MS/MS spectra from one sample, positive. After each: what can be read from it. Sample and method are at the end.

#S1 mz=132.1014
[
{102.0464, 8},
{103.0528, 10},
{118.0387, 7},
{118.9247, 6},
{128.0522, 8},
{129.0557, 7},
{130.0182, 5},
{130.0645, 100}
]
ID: Best ion formula, uncertain: C6H14NO2+. This scan alone may not settle the call. Much of the strong signal is not assigned to this ion. Retention time: 0.7 min.

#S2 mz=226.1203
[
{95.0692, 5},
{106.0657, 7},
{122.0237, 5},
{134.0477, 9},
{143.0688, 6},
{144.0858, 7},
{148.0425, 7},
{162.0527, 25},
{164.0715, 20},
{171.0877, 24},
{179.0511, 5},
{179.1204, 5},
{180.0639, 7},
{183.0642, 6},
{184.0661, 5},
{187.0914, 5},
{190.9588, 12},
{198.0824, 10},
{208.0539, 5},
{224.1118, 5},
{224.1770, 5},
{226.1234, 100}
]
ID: Best ion formula, uncertain: C15H16NO+. This scan alone may not settle the call. Retention time: 2.3 min.

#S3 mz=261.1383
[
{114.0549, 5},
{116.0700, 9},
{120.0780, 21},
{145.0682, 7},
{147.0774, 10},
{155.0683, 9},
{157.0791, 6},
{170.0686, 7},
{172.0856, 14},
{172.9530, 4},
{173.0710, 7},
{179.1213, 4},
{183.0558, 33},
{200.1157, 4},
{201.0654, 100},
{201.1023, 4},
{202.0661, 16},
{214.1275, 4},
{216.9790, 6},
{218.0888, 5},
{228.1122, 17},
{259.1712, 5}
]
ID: By mass alone: 116.0700 C5H10NO2+, 114.0549 C5H8NO2+. No confident formula. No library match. Retention time: 2.5 min.

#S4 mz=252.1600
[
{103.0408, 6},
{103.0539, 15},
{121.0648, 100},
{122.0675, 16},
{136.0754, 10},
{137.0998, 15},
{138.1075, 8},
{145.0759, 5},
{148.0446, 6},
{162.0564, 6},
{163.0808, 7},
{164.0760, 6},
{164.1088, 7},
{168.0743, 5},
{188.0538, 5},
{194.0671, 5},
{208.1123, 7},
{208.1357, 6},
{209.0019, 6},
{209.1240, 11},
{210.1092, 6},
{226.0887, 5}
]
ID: Best ion formula, uncertain: C14H22NO3+. Confidence 0.63. Retention time: 2.8 min.

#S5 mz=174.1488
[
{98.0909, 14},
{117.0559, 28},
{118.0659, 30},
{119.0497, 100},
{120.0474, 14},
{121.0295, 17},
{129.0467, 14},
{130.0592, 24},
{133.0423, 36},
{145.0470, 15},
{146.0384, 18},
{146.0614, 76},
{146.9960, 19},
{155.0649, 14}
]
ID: Best ion formula, uncertain: C9H20NO2+. Retention time: 2.9 min.

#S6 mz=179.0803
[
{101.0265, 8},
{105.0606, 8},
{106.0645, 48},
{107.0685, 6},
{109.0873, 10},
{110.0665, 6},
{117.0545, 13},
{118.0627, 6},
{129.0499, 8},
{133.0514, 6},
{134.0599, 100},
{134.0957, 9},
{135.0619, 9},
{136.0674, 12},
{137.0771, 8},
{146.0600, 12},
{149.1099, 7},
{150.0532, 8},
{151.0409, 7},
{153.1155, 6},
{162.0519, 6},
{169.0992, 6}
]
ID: Losses from the precursor: CH3NO to 134.0599. Best ion formula, uncertain: C9H11N2O2+. Confidence 0.87. Retention time: 3.0 min.

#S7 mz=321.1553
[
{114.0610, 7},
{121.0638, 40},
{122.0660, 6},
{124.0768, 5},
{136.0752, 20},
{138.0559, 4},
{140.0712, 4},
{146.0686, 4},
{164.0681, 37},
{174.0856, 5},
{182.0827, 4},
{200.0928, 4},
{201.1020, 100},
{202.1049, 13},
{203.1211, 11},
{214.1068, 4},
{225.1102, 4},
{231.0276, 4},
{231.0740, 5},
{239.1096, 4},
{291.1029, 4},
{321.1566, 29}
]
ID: By mass alone: 174.0856 C6H12N3O3+. Candidate ion formulas, none certain: C15H21N4O4+, score 0.13. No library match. Retention time: 3.1 min.

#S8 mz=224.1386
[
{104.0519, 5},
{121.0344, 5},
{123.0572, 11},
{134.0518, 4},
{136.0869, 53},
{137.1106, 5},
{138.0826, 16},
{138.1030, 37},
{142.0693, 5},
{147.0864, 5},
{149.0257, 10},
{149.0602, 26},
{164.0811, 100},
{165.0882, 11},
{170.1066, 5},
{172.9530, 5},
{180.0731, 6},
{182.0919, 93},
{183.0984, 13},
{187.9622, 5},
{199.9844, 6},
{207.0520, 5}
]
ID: Losses from the precursor: C3H6 to 182.0919. Best ion formula, uncertain: C11H18N3O2+. Confidence 0.56. Retention time: 3.2 min.

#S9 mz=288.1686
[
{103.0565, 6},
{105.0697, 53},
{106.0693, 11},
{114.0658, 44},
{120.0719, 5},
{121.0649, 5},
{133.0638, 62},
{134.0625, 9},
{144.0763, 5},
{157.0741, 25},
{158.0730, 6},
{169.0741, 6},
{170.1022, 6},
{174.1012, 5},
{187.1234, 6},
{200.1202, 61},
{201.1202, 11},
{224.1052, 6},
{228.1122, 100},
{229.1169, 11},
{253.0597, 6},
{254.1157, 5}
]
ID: By mass alone: 105.0697 C8H9+. Candidate ion formulas, none certain: C16H22N3O2+, score 0.14. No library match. Retention time: 3.4 min.

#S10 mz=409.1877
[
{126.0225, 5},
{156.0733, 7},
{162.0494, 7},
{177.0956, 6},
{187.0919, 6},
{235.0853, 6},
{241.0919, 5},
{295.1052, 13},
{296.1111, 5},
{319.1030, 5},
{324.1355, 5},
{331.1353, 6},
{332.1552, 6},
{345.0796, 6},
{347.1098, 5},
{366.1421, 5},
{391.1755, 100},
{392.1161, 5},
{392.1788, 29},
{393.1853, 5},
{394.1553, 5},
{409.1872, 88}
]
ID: Losses from the precursor: H2O to 391.1755. Ion C22H25N4O4+, likely [M+H]+ of C22H24N4O4; structure open. This scan alone may not settle the call. Confidence 0.79. Retention time: 3.4 min.
Candidates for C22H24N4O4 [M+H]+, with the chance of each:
  NCC(=O)NC(Cc1ccccc1)C(=O)NC(Cc1c[nH]c2ccccc12)C(=O)O (0.30)
  NC(Cc1ccccc1)C(=O)NCC(=O)NC(Cc1c[nH]c2ccccc12)C(=O)O (0.19)
  not listed (0.51)

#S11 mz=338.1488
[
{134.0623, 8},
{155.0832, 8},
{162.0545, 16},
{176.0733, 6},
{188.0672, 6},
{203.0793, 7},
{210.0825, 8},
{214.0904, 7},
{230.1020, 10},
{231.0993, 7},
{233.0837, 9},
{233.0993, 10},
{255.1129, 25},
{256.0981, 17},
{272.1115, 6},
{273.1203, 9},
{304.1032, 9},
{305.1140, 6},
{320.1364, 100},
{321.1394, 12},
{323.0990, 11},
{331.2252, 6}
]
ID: Losses from the precursor: H2O to 320.1364. Best ion formula, uncertain: C19H20N3O3+. Confidence 0.54. Retention time: 3.4 min.

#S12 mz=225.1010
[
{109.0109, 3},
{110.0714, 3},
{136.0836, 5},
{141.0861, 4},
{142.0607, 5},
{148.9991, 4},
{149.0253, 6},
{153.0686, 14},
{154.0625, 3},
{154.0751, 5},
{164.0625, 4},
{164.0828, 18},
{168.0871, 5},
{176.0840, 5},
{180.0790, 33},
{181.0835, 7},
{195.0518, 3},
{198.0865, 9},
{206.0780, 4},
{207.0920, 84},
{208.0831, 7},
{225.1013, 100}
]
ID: Losses from the precursor: CH3NO to 180.0790. Best ion formula, uncertain: C14H13N2O+. Confidence 0.79. Retention time: 3.5 min.

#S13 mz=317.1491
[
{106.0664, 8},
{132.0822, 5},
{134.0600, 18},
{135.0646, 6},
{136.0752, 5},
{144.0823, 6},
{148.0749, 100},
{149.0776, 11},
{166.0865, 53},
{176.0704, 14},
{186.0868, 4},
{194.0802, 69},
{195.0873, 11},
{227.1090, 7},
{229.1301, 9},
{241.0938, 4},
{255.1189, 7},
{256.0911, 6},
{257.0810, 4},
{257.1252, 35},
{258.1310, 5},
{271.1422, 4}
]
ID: Ion C17H21N2O4+, likely [M+H]+ of C17H20N2O4; structure open. Confidence 0.83. Retention time: 3.7 min.
Candidates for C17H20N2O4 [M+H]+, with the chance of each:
  Cc1c(C=O)[nH]c(Cc2[nH]c(C=O)c(C)c2CCC(=O)O)c1C (in silico) (0.13)
  Cc1c(C=O)[nH]c(Cc2[nH]c(C=O)c(CCC(=O)O)c2C)c1C (in silico) (0.03)
  not listed (0.84)

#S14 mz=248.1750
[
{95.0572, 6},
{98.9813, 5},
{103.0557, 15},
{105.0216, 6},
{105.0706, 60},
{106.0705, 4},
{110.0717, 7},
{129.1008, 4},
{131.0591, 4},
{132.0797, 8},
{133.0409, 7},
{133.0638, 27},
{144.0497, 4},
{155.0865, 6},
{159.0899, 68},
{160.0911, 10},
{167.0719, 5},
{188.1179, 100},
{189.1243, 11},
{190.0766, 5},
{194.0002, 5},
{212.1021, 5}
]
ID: By mass alone: 105.0706 C8H9+. Candidate ion formulas, none certain: C14H22N3O+, score 0.60. The first would be C14H21N3O as [M+H]+. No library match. Retention time: 3.7 min.

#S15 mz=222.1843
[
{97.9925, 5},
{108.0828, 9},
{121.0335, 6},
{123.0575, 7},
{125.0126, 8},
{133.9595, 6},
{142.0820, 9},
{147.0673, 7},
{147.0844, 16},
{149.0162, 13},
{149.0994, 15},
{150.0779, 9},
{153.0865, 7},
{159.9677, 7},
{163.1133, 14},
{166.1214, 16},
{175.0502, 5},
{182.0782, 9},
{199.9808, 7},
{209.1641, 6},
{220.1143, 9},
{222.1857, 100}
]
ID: Losses from the precursor: C4H8 to 166.1214. Ion formula C14H24NO+; adduct and structure open. This scan alone may not settle the call. Retention time: 3.9 min.

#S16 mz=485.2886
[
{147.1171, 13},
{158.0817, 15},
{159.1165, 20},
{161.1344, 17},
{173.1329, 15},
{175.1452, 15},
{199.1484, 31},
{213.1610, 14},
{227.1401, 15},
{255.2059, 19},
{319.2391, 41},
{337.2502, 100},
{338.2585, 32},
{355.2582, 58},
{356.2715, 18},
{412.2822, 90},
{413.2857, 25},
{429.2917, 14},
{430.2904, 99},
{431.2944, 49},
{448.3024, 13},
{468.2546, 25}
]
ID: By mass alone: 173.1329 C13H17+, 159.1165 C12H15+, 147.1171 C11H15+. No confident formula. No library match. Retention time: 4.4 min.

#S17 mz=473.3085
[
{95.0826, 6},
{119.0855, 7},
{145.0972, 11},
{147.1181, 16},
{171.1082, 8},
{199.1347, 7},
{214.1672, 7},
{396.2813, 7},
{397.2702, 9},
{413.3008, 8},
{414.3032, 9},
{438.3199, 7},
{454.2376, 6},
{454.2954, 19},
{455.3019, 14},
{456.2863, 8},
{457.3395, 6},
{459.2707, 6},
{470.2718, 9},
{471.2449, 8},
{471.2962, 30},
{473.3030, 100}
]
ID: By mass alone: 119.0855 C9H11+. No confident formula. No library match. Retention time: 5.2 min.

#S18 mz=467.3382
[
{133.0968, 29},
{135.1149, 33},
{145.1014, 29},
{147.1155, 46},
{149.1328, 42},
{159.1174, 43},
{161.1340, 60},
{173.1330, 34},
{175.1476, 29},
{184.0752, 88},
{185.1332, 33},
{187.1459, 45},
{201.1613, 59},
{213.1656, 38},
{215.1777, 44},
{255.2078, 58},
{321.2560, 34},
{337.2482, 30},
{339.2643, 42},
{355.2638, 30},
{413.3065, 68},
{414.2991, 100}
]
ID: Losses from the precursor: 3 H2O to 413.3065. By mass alone: 173.1330 C13H17+, 159.1174 C12H15+, 149.1328 C11H17+, 145.1014 C11H13+. No confident formula. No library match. Retention time: 5.3 min.

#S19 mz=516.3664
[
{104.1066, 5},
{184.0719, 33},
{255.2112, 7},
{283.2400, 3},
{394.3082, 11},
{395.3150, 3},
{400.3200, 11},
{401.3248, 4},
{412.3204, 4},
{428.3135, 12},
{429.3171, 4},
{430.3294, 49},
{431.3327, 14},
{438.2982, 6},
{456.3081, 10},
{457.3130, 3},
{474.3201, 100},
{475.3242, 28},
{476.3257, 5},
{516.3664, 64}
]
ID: Losses from the precursor: C3H6 to 474.3201. By mass alone: 104.1066 C5H14NO+. Candidate ion formulas, none certain: C31H50NO5+, score 0.55. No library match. Retention time: 5.5 min.

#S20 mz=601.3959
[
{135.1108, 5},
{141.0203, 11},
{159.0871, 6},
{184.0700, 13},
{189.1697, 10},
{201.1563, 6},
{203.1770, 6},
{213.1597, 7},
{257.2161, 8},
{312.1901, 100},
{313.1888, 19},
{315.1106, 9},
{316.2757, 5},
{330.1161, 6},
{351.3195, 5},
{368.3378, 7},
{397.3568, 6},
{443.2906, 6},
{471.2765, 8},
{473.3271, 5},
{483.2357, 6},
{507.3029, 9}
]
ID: Best ion formula, uncertain: C31H58N2O7P+. Another ion of the same compound would help confirm this. Confidence 0.67. Retention time: 5.7 min.

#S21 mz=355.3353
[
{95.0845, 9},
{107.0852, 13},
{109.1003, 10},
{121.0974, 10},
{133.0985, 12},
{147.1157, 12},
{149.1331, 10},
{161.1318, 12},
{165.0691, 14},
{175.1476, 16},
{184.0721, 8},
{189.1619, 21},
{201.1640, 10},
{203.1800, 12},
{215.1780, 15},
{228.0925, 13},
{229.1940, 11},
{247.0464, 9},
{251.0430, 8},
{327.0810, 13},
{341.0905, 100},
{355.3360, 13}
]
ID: Best ion formula, uncertain: C26H43+. Retention time: 6.2 min.

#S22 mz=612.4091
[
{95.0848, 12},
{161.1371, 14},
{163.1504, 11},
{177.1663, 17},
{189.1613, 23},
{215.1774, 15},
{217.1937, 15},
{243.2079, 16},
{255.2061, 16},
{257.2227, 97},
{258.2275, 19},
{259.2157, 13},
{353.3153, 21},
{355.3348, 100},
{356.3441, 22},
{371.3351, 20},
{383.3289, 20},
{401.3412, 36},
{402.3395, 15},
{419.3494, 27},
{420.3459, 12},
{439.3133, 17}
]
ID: Assigned ions: 419.3494 C27H47O3+, 401.3412 C27H45O2+, 383.3289 C27H43O+, 355.3348 C26H43+, 243.2079 C18H27+, 217.1937 C16H25+. Best ion formula, uncertain: C33H58NO9+. Confidence 0.73. Retention time: 6.2 min.

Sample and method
Source given for the study: animalia
Acquired on: maXis
Preparation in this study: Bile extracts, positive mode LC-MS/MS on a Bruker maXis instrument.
Material: bile
Method: positive mode LC-MS/MS, maXis
Study: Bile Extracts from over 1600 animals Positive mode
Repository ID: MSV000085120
